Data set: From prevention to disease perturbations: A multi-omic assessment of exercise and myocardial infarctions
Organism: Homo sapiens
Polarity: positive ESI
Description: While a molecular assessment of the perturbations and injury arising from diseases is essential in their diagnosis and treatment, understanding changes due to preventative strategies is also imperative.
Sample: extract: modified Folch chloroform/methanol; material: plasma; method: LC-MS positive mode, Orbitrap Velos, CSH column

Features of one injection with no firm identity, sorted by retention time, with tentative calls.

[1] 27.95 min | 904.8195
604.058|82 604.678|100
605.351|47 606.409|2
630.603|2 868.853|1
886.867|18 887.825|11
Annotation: Best ion formula, uncertain: C57H108NO6+. The selected precursor is its M+2 isotope peak.

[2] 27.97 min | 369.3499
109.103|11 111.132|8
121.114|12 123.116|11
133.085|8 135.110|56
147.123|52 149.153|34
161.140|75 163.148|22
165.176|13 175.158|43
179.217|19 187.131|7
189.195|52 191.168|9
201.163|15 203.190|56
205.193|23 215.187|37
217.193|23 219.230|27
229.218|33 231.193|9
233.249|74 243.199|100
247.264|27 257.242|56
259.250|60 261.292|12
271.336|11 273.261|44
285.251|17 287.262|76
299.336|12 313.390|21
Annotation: Best ion formula, uncertain: C27H45+. This scan alone may not settle the call. Some main peaks are unassigned, so the spectrum may be mixed.

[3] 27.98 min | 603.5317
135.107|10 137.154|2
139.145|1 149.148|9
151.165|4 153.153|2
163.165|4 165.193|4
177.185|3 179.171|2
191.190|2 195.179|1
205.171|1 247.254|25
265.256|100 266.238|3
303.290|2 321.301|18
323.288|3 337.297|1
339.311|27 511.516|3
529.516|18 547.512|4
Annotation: Best ion formula, uncertain: C39H71O4+. Some main peaks are unassigned, so the spectrum may be mixed.

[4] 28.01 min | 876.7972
575.611|2 577.519|100(C37H69O4+)
578.386|2 579.452|1
603.519|57(C38H69NO4+•) 605.478|1
859.741|10
Annotation: Best ion formula, uncertain: C55H106NO6+. Estimated probability 0.55.

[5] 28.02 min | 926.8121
203.173|1 269.205|4
287.219|8 339.300|2
341.316|4 579.489|4
603.643|2 605.566|100(C43H73O+)
607.567|2 625.527|24
627.518|24(C40H69NO4+•) 653.494|1
891.815|3 909.792|45(C59H105O6+ (loss of NH3))
Annotation: Best ion formula, uncertain: C59H108NO6+. Estimated probability 0.79.

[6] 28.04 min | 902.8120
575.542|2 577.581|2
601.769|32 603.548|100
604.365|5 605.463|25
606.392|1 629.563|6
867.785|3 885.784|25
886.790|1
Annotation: Best ion formula, uncertain: C57H108NO6+.

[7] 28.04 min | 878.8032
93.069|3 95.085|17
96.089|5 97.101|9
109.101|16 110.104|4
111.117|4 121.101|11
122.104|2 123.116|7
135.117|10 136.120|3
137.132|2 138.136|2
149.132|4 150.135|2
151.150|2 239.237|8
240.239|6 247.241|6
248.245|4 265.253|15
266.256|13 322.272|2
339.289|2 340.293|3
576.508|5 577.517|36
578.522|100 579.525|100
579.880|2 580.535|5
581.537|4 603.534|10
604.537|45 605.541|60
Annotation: Best ion formula, uncertain: C55H106NO6+. The selected precursor is its M+2 isotope peak.

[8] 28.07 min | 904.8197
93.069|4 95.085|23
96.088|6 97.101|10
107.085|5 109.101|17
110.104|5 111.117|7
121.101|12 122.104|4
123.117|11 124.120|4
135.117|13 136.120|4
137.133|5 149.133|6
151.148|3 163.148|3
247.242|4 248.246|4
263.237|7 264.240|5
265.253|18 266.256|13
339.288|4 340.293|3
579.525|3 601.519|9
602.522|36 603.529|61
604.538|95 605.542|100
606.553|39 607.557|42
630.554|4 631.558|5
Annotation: Best ion formula, uncertain: C57H108NO6+. The selected precursor is its M+2 isotope peak.

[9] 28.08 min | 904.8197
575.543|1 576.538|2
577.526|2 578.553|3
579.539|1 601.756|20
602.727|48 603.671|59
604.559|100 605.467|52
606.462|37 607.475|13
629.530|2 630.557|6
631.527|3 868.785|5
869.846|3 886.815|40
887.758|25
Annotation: Best ion formula, uncertain: C57H108NO6+. The selected precursor is its M+2 isotope peak.

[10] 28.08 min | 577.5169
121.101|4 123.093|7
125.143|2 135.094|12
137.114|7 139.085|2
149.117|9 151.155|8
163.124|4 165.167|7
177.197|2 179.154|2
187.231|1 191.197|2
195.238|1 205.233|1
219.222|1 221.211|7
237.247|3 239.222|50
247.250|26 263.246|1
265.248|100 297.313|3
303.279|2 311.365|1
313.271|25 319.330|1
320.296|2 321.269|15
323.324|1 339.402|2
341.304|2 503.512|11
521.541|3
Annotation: Best ion formula, uncertain: C37H69O4+. Some main peaks are unassigned, so the spectrum may be mixed.

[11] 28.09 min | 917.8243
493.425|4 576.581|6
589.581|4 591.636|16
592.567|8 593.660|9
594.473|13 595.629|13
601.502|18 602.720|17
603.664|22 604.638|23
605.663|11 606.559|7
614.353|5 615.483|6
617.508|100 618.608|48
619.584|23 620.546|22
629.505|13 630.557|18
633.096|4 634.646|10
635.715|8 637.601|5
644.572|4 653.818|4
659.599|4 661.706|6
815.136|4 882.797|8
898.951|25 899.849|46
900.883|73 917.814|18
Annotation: Best ion formula, uncertain: C57H109N2O6+. This scan alone may not settle the call.

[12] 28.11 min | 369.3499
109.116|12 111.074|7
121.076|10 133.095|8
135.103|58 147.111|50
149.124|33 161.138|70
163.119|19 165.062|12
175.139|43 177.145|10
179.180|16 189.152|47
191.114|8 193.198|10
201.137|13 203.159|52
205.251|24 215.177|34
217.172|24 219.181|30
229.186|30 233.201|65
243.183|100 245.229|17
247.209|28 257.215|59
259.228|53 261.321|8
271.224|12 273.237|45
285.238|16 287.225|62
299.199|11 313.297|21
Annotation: Best ion formula, uncertain: C27H45+. This scan alone may not settle the call. Some main peaks are unassigned, so the spectrum may be mixed.

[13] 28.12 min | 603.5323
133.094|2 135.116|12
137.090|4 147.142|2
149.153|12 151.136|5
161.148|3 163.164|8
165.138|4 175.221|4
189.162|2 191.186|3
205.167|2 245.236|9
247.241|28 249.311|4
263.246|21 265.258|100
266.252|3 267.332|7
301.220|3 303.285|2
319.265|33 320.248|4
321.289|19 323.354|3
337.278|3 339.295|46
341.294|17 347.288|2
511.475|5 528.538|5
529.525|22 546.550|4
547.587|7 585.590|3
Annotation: The ion is C39H71O4+. Some main peaks are unassigned, so the spectrum may be mixed.

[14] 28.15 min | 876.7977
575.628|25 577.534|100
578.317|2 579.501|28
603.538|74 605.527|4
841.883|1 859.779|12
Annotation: The ion is C55H106NO6+. This scan alone may not settle the call. Some main peaks are unassigned, so the spectrum may be mixed.

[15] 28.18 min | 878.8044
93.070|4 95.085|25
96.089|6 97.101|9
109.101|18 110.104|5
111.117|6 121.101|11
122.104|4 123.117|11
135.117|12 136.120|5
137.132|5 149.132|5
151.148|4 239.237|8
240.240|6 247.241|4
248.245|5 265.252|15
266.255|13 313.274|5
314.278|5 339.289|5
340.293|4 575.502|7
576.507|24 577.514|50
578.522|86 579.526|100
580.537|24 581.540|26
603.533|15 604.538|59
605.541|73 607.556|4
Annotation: The ion is C55H106NO6+. The selected precursor is its M+2 isotope peak.
